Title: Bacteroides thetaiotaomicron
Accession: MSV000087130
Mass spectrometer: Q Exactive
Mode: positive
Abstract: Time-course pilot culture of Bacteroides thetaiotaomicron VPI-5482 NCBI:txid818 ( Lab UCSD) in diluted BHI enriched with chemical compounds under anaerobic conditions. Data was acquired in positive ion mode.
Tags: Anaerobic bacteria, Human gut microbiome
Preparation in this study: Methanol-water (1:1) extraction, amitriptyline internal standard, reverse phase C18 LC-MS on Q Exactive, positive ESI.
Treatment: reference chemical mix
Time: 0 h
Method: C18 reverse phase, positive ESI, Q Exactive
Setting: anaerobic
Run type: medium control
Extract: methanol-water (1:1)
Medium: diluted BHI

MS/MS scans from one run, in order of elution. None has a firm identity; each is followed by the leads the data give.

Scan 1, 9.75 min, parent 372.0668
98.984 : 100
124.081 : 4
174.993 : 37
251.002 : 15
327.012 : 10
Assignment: Tentative formulas, best first: C9H20NNaO11P+ (score 0.26, explains 80%).

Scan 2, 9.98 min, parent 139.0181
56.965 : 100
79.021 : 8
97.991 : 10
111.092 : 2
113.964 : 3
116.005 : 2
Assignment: Probably not a sample metabolite as such: calcium adduct ion, CaC4H7N2O+.

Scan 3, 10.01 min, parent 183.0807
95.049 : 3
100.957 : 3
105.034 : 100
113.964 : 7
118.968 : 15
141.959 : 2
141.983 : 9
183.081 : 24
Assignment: Tentatively Benzophenone, O=C(c1ccccc1)c1ccccc1 (C13H10O, [M+H]+). This spectrum alone may not be enough to confirm it.
Candidates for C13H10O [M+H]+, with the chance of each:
  Benzophenone, O=C(c1ccccc1)c1ccccc1 0.58
  1-phenylhepta-3,5-diyn-1-one, CC#CC#CCC(=O)c1ccccc1 0.03
  other 0.39
Peak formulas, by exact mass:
  105.034 C7H5O+ (loss of C6H6)
  183.081 C13H11O+ precursor

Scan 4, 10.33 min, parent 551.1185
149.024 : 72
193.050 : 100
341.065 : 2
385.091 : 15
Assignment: Likely O=C(O)c1ccc(C(=O)OCCOC(=O)c2ccc(C(=O)OCCOC(=O)c3ccc(C(=O)O)cc3)cc2)cc1 (C28H22O12, [M+H]+). Class: Carboxylic acids and derivatives.
Candidates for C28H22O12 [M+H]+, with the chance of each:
  O=C(O)c1ccc(C(=O)OCCOC(=O)c2ccc(C(=O)OCCOC(=O)c3ccc(C(=O)O)cc3)cc2)cc1 0.74
  other 0.26
Peak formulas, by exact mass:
  149.024 C8H5O3+ from *C(=O)c1ccc(C(=O)O)cc1
  193.050 C10H9O4+ from *CCOC(=O)c1ccc(C(=O)O)cc1
  385.091 C20H17O8+ from *CCOC(=O)c1ccc(C(=O)OCCOC(=O)c2ccc(C(=O)O)cc2)cc1

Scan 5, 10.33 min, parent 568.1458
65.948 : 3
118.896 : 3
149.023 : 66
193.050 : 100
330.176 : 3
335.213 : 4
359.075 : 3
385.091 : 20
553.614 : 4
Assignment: Tentatively O=C(O)c1ccc(C(=O)OCCOC(=O)c2ccc(C(=O)OCCOC(=O)c3ccc(C(=O)O)cc3)cc2)cc1 or a related isomer (C28H22O12, [M+NH4]+).
Candidates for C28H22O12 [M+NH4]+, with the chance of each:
  O=C(O)c1ccc(C(=O)OCCOC(=O)c2ccc(C(=O)OCCOC(=O)c3ccc(C(=O)O)cc3)cc2)cc1 0.35
  O=C(O)c1ccccc1C(=O)OCCOC(=O)c1ccccc1C(=O)OCCOC(=O)c1ccccc1C(=O)O (in silico) 0.04
  other 0.61
Peak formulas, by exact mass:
  149.023 C8H5O3+
  193.050 C10H9O4+
  385.091 C20H17O8+ (loss of C8H9NO4)

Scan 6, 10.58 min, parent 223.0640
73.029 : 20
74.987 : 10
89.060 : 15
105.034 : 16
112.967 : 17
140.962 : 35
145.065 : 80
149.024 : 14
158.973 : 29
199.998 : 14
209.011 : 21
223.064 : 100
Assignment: Small ions: 89.060 C4H9O2+, 73.029 C3H5O2+. Commonly read as 89.060 (polyethylene glycol unit), though other structures fit.

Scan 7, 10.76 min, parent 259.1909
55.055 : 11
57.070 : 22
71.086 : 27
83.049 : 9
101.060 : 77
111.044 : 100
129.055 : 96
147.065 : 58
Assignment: Likely Mono(2-ethylhexyl) adipate, CCCCC(CC)COC(=O)CCCCC(=O)O or a close isomer (C14H26O4, [M+H]+). Class: Fatty Acyls.
Candidates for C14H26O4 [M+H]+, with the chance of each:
  Mono(2-ethylhexyl) adipate, CCCCC(CC)COC(=O)CCCCC(=O)O 0.40
  Diisobutyl adipate, CC(C)COC(=O)CCCCC(=O)OCC(C)C 0.04
  other 0.56
Peak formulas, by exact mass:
  55.055 C4H7+
  57.070 C4H9+
  71.086 C5H11+ (loss of C9H16O4)
  83.049 C5H7O+ (loss of C9H20O3)
  101.060 C5H9O2+ (loss of C9H18O2)
  111.044 C6H7O2+ (loss of C8H20O2)
  129.055 C6H9O3+ (loss of C8H18O)
  147.065 C6H11O4+ (loss of C8H16)

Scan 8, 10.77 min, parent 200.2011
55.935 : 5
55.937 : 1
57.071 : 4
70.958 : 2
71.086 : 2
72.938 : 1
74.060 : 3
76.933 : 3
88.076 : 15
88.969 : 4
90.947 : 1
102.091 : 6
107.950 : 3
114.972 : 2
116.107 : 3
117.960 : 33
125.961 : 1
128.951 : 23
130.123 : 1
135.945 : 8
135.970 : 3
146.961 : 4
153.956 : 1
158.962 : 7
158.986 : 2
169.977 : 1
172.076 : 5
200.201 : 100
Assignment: Ion formula C12H26NO+; adduct and structure open.
